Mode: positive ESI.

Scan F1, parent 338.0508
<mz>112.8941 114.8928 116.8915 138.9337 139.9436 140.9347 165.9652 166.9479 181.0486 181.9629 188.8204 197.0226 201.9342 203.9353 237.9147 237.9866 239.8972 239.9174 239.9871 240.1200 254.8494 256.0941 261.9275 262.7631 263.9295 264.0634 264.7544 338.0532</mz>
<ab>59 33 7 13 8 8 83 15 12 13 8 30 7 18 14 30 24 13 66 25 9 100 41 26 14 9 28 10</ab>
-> Likely inorganic or metal-containing ion. Confidence 0.65. It comes off at 0.4 min.

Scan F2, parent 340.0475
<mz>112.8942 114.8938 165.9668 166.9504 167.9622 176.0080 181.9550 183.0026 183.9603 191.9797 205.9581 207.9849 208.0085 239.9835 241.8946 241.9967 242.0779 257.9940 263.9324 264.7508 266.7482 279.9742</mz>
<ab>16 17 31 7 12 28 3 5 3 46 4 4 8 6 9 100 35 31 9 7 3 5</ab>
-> Likely inorganic or metal-containing ion. Confidence 0.65. It comes off at 0.4 min.

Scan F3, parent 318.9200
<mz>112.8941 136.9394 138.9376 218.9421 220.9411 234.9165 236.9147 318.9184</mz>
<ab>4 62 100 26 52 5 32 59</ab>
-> Likely inorganic or metal-containing ion. Confidence 0.80. It comes off at 0.4 min.

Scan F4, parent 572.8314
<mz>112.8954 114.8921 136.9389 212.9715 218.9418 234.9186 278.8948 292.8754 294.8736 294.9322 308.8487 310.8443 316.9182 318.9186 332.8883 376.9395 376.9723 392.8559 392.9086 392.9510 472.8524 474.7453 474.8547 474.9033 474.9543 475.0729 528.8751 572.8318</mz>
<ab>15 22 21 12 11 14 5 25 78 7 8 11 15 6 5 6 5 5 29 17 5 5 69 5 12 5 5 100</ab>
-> Likely inorganic or metal-containing ion. Confidence 0.80. It comes off at 0.4 min.

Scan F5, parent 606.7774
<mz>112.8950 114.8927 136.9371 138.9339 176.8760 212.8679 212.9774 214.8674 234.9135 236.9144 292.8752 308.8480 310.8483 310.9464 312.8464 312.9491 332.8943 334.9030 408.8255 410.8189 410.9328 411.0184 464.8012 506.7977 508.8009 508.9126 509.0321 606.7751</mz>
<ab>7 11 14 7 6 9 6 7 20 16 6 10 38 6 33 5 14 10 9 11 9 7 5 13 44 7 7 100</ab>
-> Likely inorganic or metal-containing ion. Confidence 0.80. It comes off at 0.4 min.

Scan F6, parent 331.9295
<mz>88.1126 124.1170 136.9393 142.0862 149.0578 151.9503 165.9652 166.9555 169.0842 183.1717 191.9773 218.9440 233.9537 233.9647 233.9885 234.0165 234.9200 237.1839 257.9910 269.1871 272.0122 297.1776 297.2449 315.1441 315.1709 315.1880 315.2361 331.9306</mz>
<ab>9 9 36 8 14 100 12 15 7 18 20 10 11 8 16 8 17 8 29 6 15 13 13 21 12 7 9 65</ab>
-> Losses from the precursor: H3PO4 to 233.9537. Small ions: 88.1126 C5H14N+. It comes off at 0.4 min.

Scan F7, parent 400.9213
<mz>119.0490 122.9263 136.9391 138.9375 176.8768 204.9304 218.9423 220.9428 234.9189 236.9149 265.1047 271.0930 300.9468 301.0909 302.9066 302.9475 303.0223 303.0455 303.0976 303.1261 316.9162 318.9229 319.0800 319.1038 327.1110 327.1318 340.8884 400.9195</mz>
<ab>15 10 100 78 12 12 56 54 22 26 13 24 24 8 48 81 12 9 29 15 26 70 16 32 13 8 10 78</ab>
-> Likely inorganic or metal-containing ion. Confidence 0.80. It comes off at 0.4 min.

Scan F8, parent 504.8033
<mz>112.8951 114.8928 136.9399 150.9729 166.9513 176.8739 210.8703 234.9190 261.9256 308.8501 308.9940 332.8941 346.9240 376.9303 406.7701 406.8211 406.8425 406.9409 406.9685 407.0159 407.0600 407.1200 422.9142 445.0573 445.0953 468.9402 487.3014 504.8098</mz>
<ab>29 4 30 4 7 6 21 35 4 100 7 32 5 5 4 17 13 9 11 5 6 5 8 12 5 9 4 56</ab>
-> Likely inorganic or metal-containing ion. Confidence 0.80. It comes off at 0.5 min.

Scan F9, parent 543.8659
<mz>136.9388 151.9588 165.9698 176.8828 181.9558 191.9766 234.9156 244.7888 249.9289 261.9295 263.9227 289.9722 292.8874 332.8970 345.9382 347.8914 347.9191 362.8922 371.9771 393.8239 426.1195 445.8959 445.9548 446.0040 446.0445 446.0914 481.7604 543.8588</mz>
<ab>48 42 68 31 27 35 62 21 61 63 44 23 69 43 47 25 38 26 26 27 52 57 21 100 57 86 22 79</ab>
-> Likely inorganic or metal-containing ion. Confidence 0.65. It comes off at 0.5 min.

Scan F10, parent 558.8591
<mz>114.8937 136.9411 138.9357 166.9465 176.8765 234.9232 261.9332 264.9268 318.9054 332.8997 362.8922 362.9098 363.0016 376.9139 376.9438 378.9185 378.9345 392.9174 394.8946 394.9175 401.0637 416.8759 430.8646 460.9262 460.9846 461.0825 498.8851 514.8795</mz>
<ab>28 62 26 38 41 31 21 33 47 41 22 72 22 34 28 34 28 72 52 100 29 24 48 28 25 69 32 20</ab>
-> Likely inorganic or metal-containing ion. Confidence 0.65. It comes off at 0.5 min.

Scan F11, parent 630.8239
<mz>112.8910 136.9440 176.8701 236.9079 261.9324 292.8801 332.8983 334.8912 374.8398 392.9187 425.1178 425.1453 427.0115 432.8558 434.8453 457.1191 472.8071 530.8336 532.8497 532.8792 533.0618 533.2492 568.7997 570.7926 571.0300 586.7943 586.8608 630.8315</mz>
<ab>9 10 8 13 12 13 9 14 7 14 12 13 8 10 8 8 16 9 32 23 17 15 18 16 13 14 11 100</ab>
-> Likely inorganic or metal-containing ion. Confidence 0.65. It comes off at 0.5 min.

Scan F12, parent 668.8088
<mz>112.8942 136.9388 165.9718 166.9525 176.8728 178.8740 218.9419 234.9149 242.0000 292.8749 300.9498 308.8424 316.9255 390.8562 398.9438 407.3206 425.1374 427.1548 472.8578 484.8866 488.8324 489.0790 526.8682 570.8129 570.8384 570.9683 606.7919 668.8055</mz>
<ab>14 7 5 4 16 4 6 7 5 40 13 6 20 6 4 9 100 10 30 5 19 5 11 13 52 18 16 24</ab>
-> Likely inorganic or metal-containing ion. Confidence 0.65. It comes off at 0.5 min.

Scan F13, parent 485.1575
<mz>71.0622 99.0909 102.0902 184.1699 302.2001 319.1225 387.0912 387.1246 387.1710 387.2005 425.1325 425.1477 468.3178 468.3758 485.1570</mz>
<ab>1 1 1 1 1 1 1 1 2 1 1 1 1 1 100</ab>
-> Ion formula C24H30KO8+; adduct and structure open. Another ion of the same compound would help confirm this. It comes off at 0.5 min.

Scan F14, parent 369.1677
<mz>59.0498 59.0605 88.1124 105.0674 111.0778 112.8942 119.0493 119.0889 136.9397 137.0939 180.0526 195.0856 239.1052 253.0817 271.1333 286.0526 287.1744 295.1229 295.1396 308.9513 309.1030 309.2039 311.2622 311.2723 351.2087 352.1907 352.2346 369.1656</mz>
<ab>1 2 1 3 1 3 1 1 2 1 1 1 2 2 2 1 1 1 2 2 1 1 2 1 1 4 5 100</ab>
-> Small ions: 88.1124 C5H14N+, 59.0605 C2H7N2+, 59.0498 C3H7O+. It comes off at 0.5 min.

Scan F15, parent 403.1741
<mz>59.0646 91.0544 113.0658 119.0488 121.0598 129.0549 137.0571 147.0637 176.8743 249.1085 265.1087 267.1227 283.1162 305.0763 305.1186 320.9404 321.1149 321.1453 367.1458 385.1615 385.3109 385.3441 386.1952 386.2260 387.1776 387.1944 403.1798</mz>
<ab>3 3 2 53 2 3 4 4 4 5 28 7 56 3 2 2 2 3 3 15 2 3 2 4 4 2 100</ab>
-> Losses from the precursor: H2O to 385.1615. Small ions: 129.0549 C6H9O3+. It comes off at 0.5 min.

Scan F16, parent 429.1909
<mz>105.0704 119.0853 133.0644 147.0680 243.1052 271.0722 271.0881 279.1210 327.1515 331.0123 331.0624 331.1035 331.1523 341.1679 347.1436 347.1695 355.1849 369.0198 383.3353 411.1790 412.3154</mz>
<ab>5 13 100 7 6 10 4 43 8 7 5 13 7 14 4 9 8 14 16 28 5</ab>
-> Ion formula probably C24H29O7+. Confidence 0.56. It comes off at 0.5 min.
Peak assignments: m/z 105.0704 C8H9+ | m/z 119.0853 C9H11+ | m/z 133.0644 C9H9O+ | m/z 279.1210 C15H19O5+ | m/z 331.1523 C19H23O5+ | m/z 411.1790 C24H27O6+

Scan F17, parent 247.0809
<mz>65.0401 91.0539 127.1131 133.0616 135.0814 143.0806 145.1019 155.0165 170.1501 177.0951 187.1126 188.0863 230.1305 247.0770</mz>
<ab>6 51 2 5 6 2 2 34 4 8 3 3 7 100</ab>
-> Ion formula probably C14H15O2S+. Class: Benzene and substituted derivatives. Confidence 0.77. It comes off at 0.6 min.
Peak assignments: m/z 91.0539 C7H7+ | m/z 145.1019 C11H13+ | m/z 155.0165 C7H7O2S+ | m/z 187.1126 C13H15O+ | m/z 247.0770 C14H15O2S+ (precursor)
Chance of each structure for C14H14O2S [M+H]+: 1-methyl-4-(4-methylphenyl)sulfonylbenzene, Cc1ccc(S(=O)(=O)c2ccc(C)cc2)cc1, p=38% | not listed, p=62%

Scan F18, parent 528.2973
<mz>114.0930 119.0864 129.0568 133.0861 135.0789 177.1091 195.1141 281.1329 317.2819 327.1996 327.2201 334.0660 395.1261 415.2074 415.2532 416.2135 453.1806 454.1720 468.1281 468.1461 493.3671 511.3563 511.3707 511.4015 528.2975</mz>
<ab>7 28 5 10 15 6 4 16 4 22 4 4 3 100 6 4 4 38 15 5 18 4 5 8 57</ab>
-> Small ions: 133.0861 C6H13O3+, 119.0864 C9H11+. It comes off at 0.6 min.

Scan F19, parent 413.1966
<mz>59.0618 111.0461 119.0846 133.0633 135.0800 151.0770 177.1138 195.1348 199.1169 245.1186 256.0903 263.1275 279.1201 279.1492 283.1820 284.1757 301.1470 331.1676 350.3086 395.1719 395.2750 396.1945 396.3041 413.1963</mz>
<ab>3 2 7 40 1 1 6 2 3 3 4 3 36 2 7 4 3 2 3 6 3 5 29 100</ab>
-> Ion formula probably C24H29O6+. This scan alone may not settle the call. It comes off at 0.7 min.

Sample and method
Organism: Homo sapiens
Study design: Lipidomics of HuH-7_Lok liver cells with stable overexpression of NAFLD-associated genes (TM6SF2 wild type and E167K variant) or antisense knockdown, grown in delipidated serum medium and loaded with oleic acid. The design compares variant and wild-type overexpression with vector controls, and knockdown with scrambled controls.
Sample: method: positive mode QTOF; genotype: empty vector; dose: 200 uM; medium: delipidated serum DMEM; strain: HuH-7_Lok; time: 24 hours; material: cells; treatment: BSA-oleic acid
Project: Metabolomics Workbench ST000680 - GNPS - Functional genomics study on Non Alcoholic fatty liver disease (NAFLD) - part III
MassIVE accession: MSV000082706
